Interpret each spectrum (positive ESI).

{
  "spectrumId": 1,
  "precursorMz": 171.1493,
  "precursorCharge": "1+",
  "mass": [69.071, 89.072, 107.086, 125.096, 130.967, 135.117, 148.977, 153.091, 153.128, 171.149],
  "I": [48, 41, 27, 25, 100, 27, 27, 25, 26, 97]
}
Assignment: Small ions: 125.096 C8H13O+, 89.072 C3H9N2O+. No formula scored well. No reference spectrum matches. Eluted at 0.4 min.

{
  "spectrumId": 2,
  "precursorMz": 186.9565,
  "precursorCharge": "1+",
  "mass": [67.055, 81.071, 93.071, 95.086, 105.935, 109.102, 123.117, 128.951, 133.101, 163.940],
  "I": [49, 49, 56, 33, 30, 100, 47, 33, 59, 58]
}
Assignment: No formula scored well. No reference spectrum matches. Eluted at 2.2 min.

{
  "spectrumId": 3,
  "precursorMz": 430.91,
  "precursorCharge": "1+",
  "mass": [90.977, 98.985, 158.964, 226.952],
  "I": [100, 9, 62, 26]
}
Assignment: Likely inorganic or metal-containing ion. Eluted at 2.6 min.

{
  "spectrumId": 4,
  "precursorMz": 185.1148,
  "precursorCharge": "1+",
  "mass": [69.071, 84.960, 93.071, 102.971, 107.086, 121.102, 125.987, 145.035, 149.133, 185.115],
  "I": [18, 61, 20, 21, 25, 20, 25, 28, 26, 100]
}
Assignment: No formula scored well. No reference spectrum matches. Eluted at 2.6 min.

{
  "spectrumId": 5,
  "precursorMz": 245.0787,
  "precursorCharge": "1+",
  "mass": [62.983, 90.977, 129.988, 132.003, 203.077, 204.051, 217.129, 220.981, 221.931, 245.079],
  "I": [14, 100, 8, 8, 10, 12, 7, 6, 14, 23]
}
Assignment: No formula scored well. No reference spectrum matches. Eluted at 2.6 min.

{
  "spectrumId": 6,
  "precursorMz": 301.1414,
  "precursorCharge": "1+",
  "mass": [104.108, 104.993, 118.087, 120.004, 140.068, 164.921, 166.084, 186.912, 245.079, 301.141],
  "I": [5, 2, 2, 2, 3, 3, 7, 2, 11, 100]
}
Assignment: Small ions: 118.087 C5H12NO2+, 104.108 C5H14NO+. Commonly read as 104.108 (choline), though other structures fit. No formula scored well. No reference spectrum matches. Eluted at 2.9 min.

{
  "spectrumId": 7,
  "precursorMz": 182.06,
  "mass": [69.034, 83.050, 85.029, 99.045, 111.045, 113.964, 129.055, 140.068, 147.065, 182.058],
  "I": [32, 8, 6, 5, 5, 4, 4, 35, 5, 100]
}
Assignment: No formula scored well. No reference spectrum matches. Eluted at 3.0 min.

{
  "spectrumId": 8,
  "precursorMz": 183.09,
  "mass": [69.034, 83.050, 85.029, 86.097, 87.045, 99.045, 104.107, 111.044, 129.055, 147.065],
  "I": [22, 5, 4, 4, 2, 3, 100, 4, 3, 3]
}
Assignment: Small ions: 104.107 C5H14NO+. Commonly read as 104.107 (choline), though other structures fit. No formula scored well. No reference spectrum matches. Eluted at 3.0 min.

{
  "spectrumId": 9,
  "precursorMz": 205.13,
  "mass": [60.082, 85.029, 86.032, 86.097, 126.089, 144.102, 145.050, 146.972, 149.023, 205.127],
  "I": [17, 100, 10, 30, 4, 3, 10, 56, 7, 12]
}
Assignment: Small ions: 86.097 C5H12N+. Commonly read as 86.097 (leucine or isoleucine immonium), though other structures fit. No formula scored well. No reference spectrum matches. Eluted at 3.1 min.

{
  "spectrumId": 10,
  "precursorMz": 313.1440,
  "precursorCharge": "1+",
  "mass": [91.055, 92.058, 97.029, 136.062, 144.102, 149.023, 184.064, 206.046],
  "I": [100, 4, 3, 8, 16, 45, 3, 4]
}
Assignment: Small ions: 144.102 C7H14NO2+, 136.062 C5H6N5+, 91.055 C7H7+. Commonly read as 91.055 (benzyl or tropylium), though other structures fit. No formula scored well. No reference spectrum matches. Eluted at 3.2 min.

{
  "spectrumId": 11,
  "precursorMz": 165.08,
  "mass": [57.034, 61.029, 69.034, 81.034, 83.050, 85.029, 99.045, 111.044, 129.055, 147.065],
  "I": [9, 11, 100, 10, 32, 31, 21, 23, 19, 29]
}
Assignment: Small ions: 111.044 C6H7O2+, 99.045 C5H7O2+. No formula scored well. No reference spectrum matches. Eluted at 3.2 min.

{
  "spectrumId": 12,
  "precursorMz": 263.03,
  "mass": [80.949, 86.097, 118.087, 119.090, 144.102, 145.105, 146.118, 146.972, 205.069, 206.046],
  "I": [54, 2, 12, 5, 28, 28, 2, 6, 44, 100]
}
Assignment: No formula scored well. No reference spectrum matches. Eluted at 3.2 min.

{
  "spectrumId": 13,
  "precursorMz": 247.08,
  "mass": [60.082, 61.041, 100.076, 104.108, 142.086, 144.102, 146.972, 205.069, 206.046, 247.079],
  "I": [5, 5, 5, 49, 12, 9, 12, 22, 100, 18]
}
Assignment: Small ions: 142.086 C7H12NO2+, 100.076 C5H10NO+. No formula scored well. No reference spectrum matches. Eluted at 3.3 min.

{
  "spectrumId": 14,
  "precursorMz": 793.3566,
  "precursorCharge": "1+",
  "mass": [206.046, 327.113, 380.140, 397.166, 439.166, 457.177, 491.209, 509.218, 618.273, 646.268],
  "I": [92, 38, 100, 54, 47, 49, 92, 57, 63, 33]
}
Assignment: No formula scored well. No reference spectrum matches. Eluted at 3.4 min.

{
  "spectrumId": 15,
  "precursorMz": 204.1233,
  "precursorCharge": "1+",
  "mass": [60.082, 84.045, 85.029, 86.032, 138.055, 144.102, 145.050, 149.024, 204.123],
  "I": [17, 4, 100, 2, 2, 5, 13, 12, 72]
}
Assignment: Small ions: 145.050 C6H9O4+. No formula scored well. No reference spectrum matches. Eluted at 3.4 min.

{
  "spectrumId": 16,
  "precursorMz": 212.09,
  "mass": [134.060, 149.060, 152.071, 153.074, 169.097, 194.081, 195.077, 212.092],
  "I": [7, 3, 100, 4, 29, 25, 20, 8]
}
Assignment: Small ions: 152.071 C8H10NO2+. No formula scored well. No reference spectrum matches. Eluted at 3.4 min.

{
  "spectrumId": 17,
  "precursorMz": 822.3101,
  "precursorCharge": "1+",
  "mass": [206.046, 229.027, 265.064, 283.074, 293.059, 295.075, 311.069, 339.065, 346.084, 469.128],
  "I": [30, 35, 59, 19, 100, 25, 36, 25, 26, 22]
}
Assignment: No formula scored well. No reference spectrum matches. Eluted at 3.4 min.

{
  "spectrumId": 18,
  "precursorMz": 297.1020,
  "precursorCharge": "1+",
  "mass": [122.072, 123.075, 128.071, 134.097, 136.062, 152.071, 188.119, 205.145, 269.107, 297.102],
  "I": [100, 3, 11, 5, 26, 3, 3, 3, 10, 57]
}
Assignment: Small ions: 134.097 C9H12N+, 128.071 C6H10NO2+, 122.072 C6H8N3+. No formula scored well. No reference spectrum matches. Eluted at 3.5 min.

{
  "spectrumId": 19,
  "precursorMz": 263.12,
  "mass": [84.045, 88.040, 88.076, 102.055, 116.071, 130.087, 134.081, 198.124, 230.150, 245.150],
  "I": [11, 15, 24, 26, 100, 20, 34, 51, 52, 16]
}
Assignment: Small ions: 134.081 C5H12NO3+. No formula scored well. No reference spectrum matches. Eluted at 3.5 min.

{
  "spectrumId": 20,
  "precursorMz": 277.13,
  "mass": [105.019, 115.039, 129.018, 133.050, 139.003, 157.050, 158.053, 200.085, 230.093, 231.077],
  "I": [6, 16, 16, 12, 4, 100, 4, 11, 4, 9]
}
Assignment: Small ions: 157.050 C7H9O4+, 133.050 C5H9O4+, 129.018 C5H5O4+, 115.039 C5H7O3+, 105.019 C3H5O4+. No formula scored well. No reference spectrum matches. Eluted at 3.5 min.

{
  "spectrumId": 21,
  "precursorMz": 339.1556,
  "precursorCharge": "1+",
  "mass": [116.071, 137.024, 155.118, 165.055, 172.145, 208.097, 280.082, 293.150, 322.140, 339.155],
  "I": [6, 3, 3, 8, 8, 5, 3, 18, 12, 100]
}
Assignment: Small ions: 172.145 C8H18N3O+, 155.118 C8H15N2O+, 116.071 C5H10NO2+. No formula scored well. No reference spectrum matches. Eluted at 3.5 min.

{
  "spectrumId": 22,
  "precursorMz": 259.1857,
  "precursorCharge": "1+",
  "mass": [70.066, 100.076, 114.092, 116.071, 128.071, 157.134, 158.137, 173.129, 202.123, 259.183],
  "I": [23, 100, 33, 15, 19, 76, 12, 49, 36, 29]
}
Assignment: Small ions: 157.134 C8H17N2O+, 114.092 C6H12NO+, 100.076 C5H10NO+. No formula scored well. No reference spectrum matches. Eluted at 3.5 min.

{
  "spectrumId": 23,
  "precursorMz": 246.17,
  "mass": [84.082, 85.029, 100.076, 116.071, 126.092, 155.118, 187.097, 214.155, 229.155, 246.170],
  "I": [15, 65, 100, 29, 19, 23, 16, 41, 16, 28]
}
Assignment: Small ions: 126.092 C7H12NO+, 116.071 C5H10NO2+, 100.076 C5H10NO+. No formula scored well. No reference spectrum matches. Eluted at 3.5 min.

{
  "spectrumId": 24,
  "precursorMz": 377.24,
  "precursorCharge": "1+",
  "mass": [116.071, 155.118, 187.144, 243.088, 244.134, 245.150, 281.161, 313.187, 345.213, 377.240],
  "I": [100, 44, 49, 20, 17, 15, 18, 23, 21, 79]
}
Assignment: Small ions: 155.118 C8H15N2O+, 116.071 C5H10NO2+. No formula scored well. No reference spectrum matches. Eluted at 3.5 min.

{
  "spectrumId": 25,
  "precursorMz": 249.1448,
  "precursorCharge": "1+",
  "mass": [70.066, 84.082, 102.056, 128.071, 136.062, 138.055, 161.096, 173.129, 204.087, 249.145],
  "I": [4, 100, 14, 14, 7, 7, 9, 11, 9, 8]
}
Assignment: Small ions: 173.129 C8H17N2O2+, 136.062 C5H6N5+, 128.071 C6H10NO2+, 102.056 C4H8NO2+. No formula scored well. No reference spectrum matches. Eluted at 3.6 min.

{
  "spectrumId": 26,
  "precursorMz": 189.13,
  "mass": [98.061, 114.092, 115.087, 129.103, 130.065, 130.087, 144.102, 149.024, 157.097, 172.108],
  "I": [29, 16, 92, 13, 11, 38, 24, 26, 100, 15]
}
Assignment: No formula scored well. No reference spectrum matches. Eluted at 3.6 min.

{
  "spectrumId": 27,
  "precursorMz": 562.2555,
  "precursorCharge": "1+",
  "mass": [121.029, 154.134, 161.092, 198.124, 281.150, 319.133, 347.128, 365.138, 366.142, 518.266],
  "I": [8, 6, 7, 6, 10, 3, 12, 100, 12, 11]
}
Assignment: Small ions: 161.092 C6H13N2O3+, 154.134 C8H16N3+. No formula scored well. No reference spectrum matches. Eluted at 3.6 min.

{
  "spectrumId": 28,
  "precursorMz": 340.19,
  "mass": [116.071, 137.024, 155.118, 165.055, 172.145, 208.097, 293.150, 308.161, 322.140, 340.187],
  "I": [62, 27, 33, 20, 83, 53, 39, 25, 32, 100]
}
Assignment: Small ions: 172.145 C8H18N3O+, 155.118 C8H15N2O+, 116.071 C5H10NO2+. No formula scored well. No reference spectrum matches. Eluted at 3.6 min.

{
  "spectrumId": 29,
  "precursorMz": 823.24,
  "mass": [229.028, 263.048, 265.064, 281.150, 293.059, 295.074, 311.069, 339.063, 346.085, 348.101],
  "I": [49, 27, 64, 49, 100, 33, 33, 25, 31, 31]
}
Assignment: No formula scored well. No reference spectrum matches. Eluted at 3.7 min.

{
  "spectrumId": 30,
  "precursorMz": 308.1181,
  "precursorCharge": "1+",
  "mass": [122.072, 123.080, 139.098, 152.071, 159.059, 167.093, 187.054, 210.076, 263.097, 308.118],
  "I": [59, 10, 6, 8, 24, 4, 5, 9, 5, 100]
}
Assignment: Small ions: 167.093 C7H11N4O+, 152.071 C8H10NO2+, 139.098 C6H11N4+, 122.072 C6H8N3+. No formula scored well. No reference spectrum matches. Eluted at 3.7 min.

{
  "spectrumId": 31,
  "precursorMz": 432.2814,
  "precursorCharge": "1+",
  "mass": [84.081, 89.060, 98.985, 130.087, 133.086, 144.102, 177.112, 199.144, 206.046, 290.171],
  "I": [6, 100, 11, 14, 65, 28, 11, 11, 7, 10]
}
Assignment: Small ions: 144.102 C7H14NO2+, 133.086 C6H13O3+, 130.087 C6H12NO2+, 89.060 C4H9O2+. Commonly read as 133.086 (polyethylene glycol unit), 89.060 (polyethylene glycol unit), though other structures fit. No formula scored well. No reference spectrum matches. Eluted at 3.7 min.

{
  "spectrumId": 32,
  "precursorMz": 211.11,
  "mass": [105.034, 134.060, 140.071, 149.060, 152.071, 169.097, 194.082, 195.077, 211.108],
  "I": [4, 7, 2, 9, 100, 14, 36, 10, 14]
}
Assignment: No formula scored well. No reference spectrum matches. Eluted at 3.7 min.

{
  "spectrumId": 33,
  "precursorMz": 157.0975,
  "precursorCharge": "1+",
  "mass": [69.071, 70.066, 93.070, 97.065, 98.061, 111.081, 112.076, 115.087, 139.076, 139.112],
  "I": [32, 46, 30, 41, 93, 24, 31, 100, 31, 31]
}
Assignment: Small ions: 115.087 C5H11N2O+, 112.076 C6H10NO+, 98.061 C5H8NO+, 97.065 C6H9O+, 93.070 C7H9+. No formula scored well. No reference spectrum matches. Eluted at 3.7 min.

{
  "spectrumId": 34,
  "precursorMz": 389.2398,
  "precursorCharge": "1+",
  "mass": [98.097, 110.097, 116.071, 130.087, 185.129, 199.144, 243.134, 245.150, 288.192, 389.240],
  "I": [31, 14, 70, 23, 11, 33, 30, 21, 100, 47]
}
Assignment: Small ions: 130.087 C6H12NO2+, 116.071 C5H10NO2+, 110.097 C7H12N+, 98.097 C6H12N+. No formula scored well. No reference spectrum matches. Eluted at 3.8 min.

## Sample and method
Species: Aspergillus terreus
MS platform: Q Exactive
Study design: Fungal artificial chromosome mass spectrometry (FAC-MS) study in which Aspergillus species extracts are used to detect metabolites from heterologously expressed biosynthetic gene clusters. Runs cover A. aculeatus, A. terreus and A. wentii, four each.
Dataset: FAC-MS A terreus
Tags: FAC-MS
